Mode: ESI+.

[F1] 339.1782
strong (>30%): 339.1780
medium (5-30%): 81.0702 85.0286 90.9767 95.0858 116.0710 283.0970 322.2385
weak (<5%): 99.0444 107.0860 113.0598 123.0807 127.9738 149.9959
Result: Ion formula C16H28NaO6+; adduct and structure open. Another ion of the same compound would help confirm this. Eluted at 250 s.

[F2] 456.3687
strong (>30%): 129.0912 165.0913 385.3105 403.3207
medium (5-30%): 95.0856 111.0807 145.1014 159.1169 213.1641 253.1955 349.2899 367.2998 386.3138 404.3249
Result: Tentatively CC(O)C(O)CCC(C)C1CCC2C3C(O)CC4CC(O)CCC4(C)C3CC(O)C12C or a related isomer (C26H46O5, [M+NH4]+). Confidence 0.52. Eluted at 251 s.
Peak assignments: 403.3207 C26H43O3+ (2 H2O + NH3 lost) | 385.3105 C26H41O2+ (H9NO3 lost) | 367.2998 C26H39O+ (H11NO4 lost) | 213.1641 C16H21+ | 165.0913 C10H13O2+ | 159.1169 C12H15+ | 145.1014 C11H13+ | 129.0912 C7H13O2+ | 111.0807 C7H11O+ | 95.0856 C7H11+
Ranked candidates for C26H46O5 [M+NH4]+: CC(O)C(O)CCC(C)C1CCC2C3C(O)CC4CC(O)CCC4(C)C3CC(O)C12C 22% | CC(CCC(O)CCO)C1CCC2C3C(O)CC4CC(O)CCC4(C)C3CC(O)C12C 13% | something else 65%

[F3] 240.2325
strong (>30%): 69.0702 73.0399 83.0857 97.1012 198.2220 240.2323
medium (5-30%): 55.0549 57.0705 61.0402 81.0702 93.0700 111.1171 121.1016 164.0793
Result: Ion formula probably C15H30NO+. May be an in-source fragment. Confidence 0.83. Eluted at 253 s.
Peak assignments: 240.2323 precursor | 198.2220 C13H28N+ (C2H2O lost) | 121.1016 C9H13+ (C6H17NO lost) | 111.1171 C8H15+ (C7H15NO lost) | 97.1012 C7H13+ (C8H17NO lost) | 93.0700 C7H9+ (C8H21NO lost) | 83.0857 C6H11+ (C9H19NO lost) | 81.0702 C6H9+ (C9H21NO lost) | 69.0702 C5H9+ (C10H21NO lost) | 57.0705 C4H9+ (C11H21NO lost) | 55.0549 C4H7+ (C11H23NO lost)

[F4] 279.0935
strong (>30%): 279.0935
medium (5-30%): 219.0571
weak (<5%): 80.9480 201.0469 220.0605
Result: Ion formula probably C18H16OP+. Eluted at 253 s.

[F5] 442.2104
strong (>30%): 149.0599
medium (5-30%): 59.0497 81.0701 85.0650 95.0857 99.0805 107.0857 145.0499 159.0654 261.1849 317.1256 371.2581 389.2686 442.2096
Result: Ion C18H36NO9S+, likely [M+NH4]+ of C18H32O9S; structure open. This scan alone may not settle the call. Confidence 0.87. Eluted at 253 s.
Peak assignments: 442.2096 precursor | 261.1849 C17H25O2+ (CH11NO7S lost) | 159.0654 C7H11O4+ | 149.0599 C9H9O2+ | 145.0499 C6H9O4+ | 107.0857 C8H11+ | 99.0805 C6H11O+ | 95.0857 C7H11+ | 85.0650 C5H9O+ | 81.0701 C6H9+ | 59.0497 C3H7O+

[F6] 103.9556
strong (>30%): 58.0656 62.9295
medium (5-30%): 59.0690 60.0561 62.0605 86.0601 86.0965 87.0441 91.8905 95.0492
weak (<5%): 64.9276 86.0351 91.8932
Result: No formula scored well. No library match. Eluted at 254 s.

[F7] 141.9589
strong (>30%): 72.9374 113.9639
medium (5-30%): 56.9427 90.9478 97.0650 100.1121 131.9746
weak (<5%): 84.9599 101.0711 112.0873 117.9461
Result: Likely inorganic or metal-containing ion. Confidence 0.80. Eluted at 256 s.

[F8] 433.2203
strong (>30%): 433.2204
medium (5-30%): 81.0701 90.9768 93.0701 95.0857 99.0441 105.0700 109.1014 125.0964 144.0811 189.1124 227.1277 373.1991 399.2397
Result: Ion formula probably C22H34NaO7+. Confidence 0.59. Eluted at 256 s.
Peak assignments: 433.2204 precursor | 373.1991 C20H30NaO5+ (C2H4O2 lost) | 227.1277 C12H19O4+ | 189.1124 C9H17O4+ | 125.0964 C8H13O+ | 109.1014 C8H13+ | 105.0700 C8H9+ | 99.0441 C5H7O2+ | 95.0857 C7H11+ | 93.0701 C7H9+ | 81.0701 C6H9+

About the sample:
Organism or sample type: Homo sapiens
MS platform: Q Exactive
Study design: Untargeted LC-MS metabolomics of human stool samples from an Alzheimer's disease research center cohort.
Material: stool
Data set: U19 Stanford ADRC Samples
